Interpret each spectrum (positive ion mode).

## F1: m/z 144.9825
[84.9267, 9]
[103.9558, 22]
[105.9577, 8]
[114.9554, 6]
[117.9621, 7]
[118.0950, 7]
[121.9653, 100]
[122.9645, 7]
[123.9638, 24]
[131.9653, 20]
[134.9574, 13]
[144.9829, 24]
Reads as inorganic or metal-containing ion. tR 491 s.

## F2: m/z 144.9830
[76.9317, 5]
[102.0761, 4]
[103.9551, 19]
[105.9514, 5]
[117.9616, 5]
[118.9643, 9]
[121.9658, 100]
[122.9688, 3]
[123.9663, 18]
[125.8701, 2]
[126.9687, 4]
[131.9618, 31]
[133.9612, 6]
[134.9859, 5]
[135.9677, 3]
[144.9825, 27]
Reads as inorganic or metal-containing ion. tR 492 s.

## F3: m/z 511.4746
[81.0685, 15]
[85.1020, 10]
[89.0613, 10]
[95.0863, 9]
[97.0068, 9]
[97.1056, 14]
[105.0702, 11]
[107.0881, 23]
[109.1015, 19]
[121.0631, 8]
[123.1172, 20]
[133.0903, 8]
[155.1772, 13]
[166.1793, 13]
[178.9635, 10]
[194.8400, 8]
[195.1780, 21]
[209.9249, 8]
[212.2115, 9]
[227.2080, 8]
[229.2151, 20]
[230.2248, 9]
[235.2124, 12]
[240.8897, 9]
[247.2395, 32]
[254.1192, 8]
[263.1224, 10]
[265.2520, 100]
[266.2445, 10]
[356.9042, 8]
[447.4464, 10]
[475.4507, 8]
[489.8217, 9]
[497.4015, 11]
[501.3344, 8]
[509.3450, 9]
Tentative composition C32H63O4+. tR 492 s.

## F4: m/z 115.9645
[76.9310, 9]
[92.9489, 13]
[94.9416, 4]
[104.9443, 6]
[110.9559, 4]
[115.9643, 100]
Reads as inorganic or metal-containing ion. tR 494 s.

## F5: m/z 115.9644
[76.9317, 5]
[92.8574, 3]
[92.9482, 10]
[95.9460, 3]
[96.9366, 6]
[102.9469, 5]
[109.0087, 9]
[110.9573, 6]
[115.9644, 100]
Reads as inorganic or metal-containing ion. tR 495 s.

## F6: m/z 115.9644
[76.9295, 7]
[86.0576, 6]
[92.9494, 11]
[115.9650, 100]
Reads as inorganic or metal-containing ion. This scan alone may not settle the call. tR 496 s.

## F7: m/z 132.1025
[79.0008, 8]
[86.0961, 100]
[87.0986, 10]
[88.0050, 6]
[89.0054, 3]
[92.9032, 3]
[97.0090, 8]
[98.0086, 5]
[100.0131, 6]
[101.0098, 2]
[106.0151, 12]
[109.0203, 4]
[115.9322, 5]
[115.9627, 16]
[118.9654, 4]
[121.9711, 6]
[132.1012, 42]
Tentatively Leucine, CC(C)CC(N)C(=O)O or a related isomer (C6H13NO2, [M+H]+). Class: Carboxylic acids and derivatives. This scan alone may not settle the call. tR 496 s.
Peak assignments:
- 132.1012 = precursor
- 86.0961 = C5H12N+ (loss of CH2O2)
Chance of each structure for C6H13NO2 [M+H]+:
- 0.55 Leucine, CC(C)CC(N)C(=O)O
- 0.10 Isoleucine, CCC(C)C(N)C(=O)O
- 0.35 not listed

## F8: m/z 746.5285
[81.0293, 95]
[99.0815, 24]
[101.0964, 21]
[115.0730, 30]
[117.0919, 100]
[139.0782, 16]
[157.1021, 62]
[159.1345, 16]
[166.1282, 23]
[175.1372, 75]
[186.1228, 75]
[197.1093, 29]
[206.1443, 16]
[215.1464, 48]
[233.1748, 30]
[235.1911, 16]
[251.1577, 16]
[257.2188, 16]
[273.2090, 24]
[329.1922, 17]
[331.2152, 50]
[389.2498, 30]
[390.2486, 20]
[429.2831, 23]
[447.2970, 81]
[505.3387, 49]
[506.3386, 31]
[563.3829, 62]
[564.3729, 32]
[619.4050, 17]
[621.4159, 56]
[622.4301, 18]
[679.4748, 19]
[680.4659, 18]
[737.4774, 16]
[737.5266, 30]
Small ions: 157.1021 C12H13+, 117.0919 C6H13O2+, 99.0815 C6H11O+. Formula: undetermined. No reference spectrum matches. tR 497 s.

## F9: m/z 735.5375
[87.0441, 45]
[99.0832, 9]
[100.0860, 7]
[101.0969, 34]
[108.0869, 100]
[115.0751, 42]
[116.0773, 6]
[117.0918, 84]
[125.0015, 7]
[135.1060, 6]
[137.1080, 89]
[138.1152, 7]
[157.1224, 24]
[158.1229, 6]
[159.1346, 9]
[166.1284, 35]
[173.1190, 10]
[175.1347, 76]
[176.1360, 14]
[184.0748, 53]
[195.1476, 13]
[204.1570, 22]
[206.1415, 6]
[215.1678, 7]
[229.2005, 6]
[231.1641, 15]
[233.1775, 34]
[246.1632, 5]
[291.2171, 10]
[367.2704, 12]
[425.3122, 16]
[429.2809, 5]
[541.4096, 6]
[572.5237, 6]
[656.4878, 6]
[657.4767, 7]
Small ions: 137.1080 C8H13N2+, 117.0918 C6H13O2+, 101.0969 C6H13O+, 87.0441 C4H7O2+. Formula: undetermined. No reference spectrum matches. tR 497 s.

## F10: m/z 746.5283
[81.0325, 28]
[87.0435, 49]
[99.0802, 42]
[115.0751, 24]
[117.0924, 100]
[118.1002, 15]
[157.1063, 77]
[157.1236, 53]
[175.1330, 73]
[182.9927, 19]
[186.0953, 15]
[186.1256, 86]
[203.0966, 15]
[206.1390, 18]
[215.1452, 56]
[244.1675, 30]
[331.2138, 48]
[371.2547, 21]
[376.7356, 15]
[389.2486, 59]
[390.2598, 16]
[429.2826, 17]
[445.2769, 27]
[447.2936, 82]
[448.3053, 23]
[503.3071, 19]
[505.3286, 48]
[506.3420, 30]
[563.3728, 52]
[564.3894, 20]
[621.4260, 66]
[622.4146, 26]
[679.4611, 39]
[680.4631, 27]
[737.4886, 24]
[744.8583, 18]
Small ions: 157.1236 C9H17O2+, 87.0435 C4H7O2+. Formula: undetermined. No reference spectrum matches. tR 498 s.

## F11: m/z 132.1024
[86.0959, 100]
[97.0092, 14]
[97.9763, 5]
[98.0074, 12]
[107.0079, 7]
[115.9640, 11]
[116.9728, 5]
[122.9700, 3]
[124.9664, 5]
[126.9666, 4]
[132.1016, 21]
Tentatively Leucine, CC(C)CC(N)C(=O)O or a related isomer (C6H13NO2, [M+H]+). Class: Carboxylic acids and derivatives. tR 500 s.
Peak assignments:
- 132.1016 = precursor
- 86.0959 = C5H12N+ (loss of CH2O2)
Chance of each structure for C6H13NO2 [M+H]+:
- 0.51 Leucine, CC(C)CC(N)C(=O)O
- 0.07 Isoleucine, CCC(C)C(N)C(=O)O
- 0.42 not listed

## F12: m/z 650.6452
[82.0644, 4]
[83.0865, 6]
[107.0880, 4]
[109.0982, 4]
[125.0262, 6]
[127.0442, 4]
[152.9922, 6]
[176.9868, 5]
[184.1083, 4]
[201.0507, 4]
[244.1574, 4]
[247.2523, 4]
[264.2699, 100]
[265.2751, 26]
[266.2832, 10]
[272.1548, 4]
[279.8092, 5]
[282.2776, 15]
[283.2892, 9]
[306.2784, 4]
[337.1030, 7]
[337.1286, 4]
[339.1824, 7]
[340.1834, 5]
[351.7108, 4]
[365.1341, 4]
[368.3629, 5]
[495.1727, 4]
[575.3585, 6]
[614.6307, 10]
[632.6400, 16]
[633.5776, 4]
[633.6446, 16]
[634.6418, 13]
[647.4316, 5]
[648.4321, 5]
Ion C42H84NO3+, likely [M+H]+ of C42H83NO3; structure open. Class: Sphingolipids. tR 500 s.
Peak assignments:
- 264.2699 = C18H34N+
- 83.0865 = C6H11+

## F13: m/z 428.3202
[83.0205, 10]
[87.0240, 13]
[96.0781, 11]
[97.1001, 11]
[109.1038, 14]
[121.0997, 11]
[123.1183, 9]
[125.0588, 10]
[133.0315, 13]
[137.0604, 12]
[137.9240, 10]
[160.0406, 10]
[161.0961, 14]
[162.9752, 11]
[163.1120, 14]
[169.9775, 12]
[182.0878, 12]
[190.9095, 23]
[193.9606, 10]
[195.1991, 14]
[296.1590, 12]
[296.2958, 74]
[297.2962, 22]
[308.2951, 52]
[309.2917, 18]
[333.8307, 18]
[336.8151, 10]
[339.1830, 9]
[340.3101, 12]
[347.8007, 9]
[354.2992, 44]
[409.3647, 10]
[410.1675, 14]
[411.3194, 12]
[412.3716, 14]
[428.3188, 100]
Formula: undetermined. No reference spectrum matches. tR 500 s.

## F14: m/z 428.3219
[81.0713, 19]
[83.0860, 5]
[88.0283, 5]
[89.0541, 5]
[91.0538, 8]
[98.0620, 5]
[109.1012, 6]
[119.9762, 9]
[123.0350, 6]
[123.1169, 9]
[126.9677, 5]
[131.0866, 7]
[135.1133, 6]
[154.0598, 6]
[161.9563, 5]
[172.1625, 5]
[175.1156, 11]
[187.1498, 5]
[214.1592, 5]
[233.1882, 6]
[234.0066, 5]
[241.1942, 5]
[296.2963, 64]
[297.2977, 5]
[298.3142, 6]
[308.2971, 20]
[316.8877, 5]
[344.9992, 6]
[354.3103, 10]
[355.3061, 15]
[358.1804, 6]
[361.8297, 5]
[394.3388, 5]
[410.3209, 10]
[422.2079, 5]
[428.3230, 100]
Small ions: 135.1133 C5H15N2O2+, 131.0866 C10H11+, 123.1169 C9H15+, 109.1012 C8H13+, 91.0538 C7H7+, 83.0860 C6H11+. Formula: undetermined. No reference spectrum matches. tR 501 s.

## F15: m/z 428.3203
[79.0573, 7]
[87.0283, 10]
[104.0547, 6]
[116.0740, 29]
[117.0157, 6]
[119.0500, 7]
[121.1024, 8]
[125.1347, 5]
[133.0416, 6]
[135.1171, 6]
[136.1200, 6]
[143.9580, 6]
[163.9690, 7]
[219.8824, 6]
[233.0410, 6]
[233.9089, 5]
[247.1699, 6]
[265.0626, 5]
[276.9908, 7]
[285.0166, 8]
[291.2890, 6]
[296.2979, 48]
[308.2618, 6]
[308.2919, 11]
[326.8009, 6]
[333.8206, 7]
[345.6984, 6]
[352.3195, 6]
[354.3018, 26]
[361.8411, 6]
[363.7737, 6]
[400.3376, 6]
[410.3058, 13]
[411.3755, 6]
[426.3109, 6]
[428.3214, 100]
Small ions: 135.1171 C10H15+, 121.1024 C9H13+. Formula: undetermined. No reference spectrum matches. tR 502 s.

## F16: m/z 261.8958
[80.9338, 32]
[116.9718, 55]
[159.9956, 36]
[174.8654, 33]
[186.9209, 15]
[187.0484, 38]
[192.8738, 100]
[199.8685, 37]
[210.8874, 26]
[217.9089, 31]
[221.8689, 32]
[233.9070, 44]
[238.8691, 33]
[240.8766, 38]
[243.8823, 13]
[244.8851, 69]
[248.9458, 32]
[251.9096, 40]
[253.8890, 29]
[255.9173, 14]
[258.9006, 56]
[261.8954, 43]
Reads as inorganic or metal-containing ion. tR 502 s.

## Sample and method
Sample origin: Homo sapiens
Acquired on: maXis
Study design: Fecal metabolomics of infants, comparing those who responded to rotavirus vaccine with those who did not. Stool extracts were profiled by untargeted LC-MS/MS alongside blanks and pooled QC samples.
Clinical group: rotavirus vaccine non-responder
Cesarean delivery: No
Material: stool
Treatment: antibiotic use: <1 week
Extract: 90% ethanol
Project: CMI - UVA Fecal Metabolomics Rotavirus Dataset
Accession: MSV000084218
